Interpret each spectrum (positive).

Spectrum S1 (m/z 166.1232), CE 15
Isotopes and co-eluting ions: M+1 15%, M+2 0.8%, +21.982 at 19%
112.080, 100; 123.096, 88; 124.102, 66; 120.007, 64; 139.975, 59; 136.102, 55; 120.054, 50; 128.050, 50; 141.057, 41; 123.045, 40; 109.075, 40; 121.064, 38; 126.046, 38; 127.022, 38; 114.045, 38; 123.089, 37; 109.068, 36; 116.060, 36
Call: Tentative composition C10H16NO+. This scan alone may not settle the call. Some main peaks are unassigned, so the spectrum may be mixed. RT = 139 s

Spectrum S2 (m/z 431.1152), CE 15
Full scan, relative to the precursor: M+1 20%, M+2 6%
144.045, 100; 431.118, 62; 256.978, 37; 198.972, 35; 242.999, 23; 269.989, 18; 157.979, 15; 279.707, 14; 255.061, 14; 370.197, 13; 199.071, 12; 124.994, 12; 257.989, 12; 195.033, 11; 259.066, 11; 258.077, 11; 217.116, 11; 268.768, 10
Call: Unassigned. RT = 155 s

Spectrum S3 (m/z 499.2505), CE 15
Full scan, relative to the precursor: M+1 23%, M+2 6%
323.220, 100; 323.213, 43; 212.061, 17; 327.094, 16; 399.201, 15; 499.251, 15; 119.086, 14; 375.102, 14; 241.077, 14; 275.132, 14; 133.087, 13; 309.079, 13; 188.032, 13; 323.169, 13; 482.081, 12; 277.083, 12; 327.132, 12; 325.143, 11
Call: Precursor loses C6H8O6 to 323.220. Small ions: 119.086 C9H11+. RT = 158 s

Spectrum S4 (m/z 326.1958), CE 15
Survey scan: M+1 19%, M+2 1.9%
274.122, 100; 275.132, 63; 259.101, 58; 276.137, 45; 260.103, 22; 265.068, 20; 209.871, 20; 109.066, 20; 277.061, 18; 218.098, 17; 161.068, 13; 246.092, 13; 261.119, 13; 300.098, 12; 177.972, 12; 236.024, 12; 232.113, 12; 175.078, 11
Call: Tentative composition C17H28NO5+. This ion alone may not settle the call. Some main peaks are unassigned, so the spectrum may be mixed. RT = 164 s

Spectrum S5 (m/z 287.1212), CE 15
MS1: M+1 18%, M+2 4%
198.037, 100 = C12H8NS+ (loss of C4H11NO); 199.045, 77; 180.081, 29 = C13H10N+; 213.061, 22; 287.121, 13 = precursor; 212.053, 13 = C13H10NS+ (loss of C3H9NO); 200.047, 12; 167.073, 11; 216.048, 11 = C12H10NOS+ (loss of C4H9N); 239.077, 10; 223.046, 8; 154.065, 7 = C11H8N+; 181.084, 5; 238.069, 5 = C15H12NS+ (loss of CH7NO); 179.073, 5; 186.038, 4 = C11H8NS+; 201.041, 4; 166.065, 4
Call: Tentative composition C16H19N2OS+. Confidence 0.59. RT = 177 s.
Candidates for C16H18N2OS [M+H]+, with the chance of each: N-methyl-1-(5-oxophenothiazin-10-yl)propan-2-amine, CNC(C)CN1c2ccccc2S(=O)c2ccccc21: 0.45; other: 0.55

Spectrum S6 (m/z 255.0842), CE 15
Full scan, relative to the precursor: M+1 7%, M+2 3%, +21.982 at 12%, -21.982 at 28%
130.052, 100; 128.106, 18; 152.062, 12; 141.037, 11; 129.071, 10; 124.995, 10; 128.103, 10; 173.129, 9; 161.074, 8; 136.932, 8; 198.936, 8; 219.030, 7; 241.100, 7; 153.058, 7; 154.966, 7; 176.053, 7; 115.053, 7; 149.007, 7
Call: Tentative composition C15H12NO3+. The selected precursor is its M+1 isotope peak. RT = 184 s

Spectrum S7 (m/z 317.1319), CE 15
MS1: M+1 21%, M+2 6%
198.037, 100 = C12H8NS+; 239.077, 42; 180.082, 37 = C13H10N+; 186.036, 21 = C11H8NS+; 256.082, 20 = C15H14NOS+ (loss of C2H7NO); 214.032, 11 = C12H8NOS+; 199.043, 8; 115.054, 7 = C9H7+; 179.077, 7; 313.034, 7; 270.232, 7; 212.054, 6 = C13H10NS+; 195.886, 6; 256.072, 6; 199.115, 6; 169.097, 6 = C8H13N2O2+; 208.103, 5; 158.065, 5
Call: Tentatively CC(CN1c2ccccc2S(=O)c2ccccc21)[N+](C)(C)[O-] (C17H20N2O2S, [M+H]+). Confidence 0.63. RT = 189 s.
Candidates for C17H20N2O2S [M+H]+, with the chance of each: CC(CN1c2ccccc2S(=O)c2ccccc21)[N+](C)(C)[O-]: 0.63; other: 0.37

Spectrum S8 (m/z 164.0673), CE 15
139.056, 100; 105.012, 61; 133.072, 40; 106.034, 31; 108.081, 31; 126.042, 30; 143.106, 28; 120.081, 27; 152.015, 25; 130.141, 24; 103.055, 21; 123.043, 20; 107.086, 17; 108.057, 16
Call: Small ions: 108.081 C7H10N+, 103.055 C8H7+. RT = 197 s

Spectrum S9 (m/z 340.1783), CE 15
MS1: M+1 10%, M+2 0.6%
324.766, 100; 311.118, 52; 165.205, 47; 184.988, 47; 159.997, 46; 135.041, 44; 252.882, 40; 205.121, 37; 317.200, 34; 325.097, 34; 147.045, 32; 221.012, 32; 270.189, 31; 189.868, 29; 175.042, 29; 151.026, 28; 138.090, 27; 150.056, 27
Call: No annotation. RT = 202 s

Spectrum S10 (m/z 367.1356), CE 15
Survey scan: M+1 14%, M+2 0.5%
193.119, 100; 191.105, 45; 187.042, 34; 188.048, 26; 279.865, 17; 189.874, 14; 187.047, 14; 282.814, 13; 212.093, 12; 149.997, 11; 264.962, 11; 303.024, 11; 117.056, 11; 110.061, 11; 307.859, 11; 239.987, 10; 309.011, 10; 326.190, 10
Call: Precursor loses C6H8O6 to 191.105. Small ions: 110.061 C6H8NO+. RT = 204 s

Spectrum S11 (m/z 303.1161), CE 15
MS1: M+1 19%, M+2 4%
167.073, 100; 231.037, 50; 193.087, 49; 303.115, 36 = precursor; 183.069, 35; 180.082, 27 = C13H10N+; 272.075, 26 = C15H14NO2S+ (loss of CH5N); 254.057, 23; 182.062, 22 = C9H12NOS+; 168.079, 20; 244.039, 19; 232.040, 17; 192.079, 16 = C14H10N+; 208.114, 16 = C15H14N+ (loss of CH5NO2S); 180.078, 16; 152.058, 15; 165.069, 15; 198.036, 15 = C12H8NS+
Call: Tentative composition C16H19N2O2S+. Confidence 0.60. RT = 217 s

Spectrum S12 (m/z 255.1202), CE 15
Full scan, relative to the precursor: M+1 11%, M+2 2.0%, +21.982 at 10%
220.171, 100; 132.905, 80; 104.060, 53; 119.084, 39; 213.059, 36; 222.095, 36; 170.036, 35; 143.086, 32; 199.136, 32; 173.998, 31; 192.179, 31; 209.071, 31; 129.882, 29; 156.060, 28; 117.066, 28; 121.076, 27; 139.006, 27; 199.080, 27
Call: Small ions: 143.086 C11H11+. RT = 227 s

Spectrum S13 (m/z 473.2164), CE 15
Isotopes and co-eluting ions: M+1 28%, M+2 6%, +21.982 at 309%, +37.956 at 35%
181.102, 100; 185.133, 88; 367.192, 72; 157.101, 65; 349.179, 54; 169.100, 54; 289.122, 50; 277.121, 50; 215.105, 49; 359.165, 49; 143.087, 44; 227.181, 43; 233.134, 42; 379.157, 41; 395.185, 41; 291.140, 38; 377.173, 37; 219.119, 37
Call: Small ions: 157.101 C12H13+. RT = 254 s

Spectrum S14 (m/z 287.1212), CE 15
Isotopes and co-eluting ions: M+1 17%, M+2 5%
214.032, 100 = C12H8NOS+ (loss of C4H11N); 186.037, 24 = C11H8NS+; 215.035, 18; 256.082, 6; 216.032, 5; 222.092, 4 = C15H12NO+ (loss of CH7NS); 182.061, 4; 223.039, 3; 128.052, 3; 115.053, 3; 153.055, 2; 187.039, 2; 240.048, 2; 210.082, 2; 213.021, 2; 170.061, 2; 241.053, 2; 183.071, 2
Call: Tentative composition C16H19N2OS+. Confidence 0.60. RT = 281 s

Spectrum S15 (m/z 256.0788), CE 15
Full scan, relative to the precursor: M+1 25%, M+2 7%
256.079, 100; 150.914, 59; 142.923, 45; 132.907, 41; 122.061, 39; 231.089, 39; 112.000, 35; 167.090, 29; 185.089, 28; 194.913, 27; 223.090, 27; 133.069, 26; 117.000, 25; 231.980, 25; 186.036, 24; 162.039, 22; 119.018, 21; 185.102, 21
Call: No annotation. RT = 283 s

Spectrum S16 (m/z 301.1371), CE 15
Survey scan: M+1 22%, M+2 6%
214.033, 100 = C12H8NOS+ (loss of C5H13N); 186.038, 27 = C11H8NS+; 215.035, 19; 182.060, 6 = C12H8NO+; 256.082, 6; 216.028, 5; 170.062, 5; 154.065, 4; 115.056, 4; 153.055, 4; 240.046, 3; 178.035, 3; 109.011, 2; 185.024, 2; 241.056, 2; 128.048, 2; 142.065, 2; 267.179, 2
Call: Tentative composition C17H21N2OS+. Confidence 0.58. RT = 301 s

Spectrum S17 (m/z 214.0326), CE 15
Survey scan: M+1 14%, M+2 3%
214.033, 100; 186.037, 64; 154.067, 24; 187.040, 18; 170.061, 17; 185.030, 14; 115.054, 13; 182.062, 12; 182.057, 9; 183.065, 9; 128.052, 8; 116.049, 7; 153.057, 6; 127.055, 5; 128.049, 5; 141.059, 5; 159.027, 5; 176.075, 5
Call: Precursor loses CO to 186.037. Small ions: 127.055 C10H7+, 115.054 C9H7+. RT = 302 s

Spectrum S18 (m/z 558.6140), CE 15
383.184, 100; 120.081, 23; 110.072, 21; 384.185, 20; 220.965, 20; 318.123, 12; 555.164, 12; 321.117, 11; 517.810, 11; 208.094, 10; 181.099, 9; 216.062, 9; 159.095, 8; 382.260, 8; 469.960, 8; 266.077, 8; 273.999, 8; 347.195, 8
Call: Small ions: 120.081 C8H10N+. Often a marker: 120.081 (phenylalanine immonium); isomers are possible. The spectrum may be mixed. RT = 343 s

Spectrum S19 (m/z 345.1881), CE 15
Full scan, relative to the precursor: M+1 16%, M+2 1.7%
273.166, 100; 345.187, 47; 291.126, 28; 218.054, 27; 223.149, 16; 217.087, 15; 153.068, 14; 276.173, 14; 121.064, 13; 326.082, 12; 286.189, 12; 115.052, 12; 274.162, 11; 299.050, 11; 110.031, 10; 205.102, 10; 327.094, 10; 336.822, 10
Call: The ion is C15H30NaO7+. This scan alone may not settle the call. RT = 344 s

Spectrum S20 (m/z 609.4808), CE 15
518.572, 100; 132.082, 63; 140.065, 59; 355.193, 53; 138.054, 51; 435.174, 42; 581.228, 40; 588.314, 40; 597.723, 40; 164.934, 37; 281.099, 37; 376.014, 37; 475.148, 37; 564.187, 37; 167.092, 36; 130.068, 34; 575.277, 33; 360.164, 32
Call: Small ions: 132.082 C9H10N+. The spectrum may be mixed. RT = 352 s

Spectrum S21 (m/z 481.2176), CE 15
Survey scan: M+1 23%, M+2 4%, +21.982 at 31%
180.103, 100 = C10H14NO2+; 181.106, 11; 355.123, 7; 138.092, 5 = C8H12NO+; 121.088, 4; 120.082, 4 = C8H10N+; 354.118, 3; 338.121, 3; 247.181, 2; 122.097, 2; 296.117, 2; 356.135, 2; 134.099, 1; 356.125, 1; 136.111, 1; 162.093, 1
Call: Tentative composition C23H33N2O9+. This ion alone may not settle the call. Confidence 0.76. RT = 362 s

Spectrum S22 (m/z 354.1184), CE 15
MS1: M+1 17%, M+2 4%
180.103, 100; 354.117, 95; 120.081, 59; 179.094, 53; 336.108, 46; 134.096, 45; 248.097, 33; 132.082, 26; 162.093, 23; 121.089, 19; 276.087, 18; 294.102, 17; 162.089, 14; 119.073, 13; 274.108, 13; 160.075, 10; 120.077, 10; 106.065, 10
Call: Precursor loses H2O to 336.108. Small ions: 120.081 C8H10N+. Often a marker: 120.081 (phenylalanine immonium); isomers are possible. RT = 363 s

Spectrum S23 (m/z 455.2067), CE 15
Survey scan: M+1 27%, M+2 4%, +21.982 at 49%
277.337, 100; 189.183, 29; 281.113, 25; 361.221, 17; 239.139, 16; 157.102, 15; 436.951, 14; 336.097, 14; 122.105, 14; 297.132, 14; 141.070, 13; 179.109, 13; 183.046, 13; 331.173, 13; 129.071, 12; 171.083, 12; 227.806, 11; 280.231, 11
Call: Small ions: 157.102 C12H13+, 129.071 C10H9+. RT = 420 s

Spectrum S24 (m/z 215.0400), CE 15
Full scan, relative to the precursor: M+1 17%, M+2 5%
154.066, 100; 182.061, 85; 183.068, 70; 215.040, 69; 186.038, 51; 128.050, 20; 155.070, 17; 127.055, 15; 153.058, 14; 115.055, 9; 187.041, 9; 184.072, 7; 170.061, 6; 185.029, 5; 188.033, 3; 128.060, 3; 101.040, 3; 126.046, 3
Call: Small ions: 128.050 C9H6N+. RT = 431 s

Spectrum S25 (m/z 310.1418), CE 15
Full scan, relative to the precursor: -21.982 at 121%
151.019, 100; 209.873, 31; 295.091, 11; 236.171, 9; 123.090, 9; 270.217, 8; 279.063, 8; 231.075, 8; 282.224, 8; 296.256, 8; 142.999, 6; 168.083, 6; 227.079, 6; 167.087, 6; 145.066, 6 = C10H9O+; 174.988, 6; 195.119, 6; 212.077, 6
Call: Tentatively Feruperin, COc1cc(C=CC=CC(=O)N2CCCCC2)ccc1O or a related isomer (C17H21NO3, [M+Na]+). This ion alone may not settle the call. Confidence 0.61. RT = 433 s

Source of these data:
Mass spectrometer: Waters SYNAPT G2-S
